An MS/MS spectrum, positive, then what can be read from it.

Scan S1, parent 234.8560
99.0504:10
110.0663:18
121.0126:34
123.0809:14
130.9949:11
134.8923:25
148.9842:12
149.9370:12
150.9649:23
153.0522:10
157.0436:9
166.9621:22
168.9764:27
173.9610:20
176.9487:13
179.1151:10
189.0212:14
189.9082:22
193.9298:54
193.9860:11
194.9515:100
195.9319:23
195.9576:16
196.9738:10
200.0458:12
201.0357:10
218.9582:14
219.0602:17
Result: Likely inorganic or metal-containing ion. Observed at 0.1 min.

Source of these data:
Mass spectrometer: Xevo TQ MS
Study design: Pure cultures of the hyperparasitic fungus Lecanicillium psalliotae were grown on different solid substrates (oats, brown rice, white rice, coffee) to compare their metabolite profiles. Runs include blanks and a pooled QC.
Sample: run type: blank
Data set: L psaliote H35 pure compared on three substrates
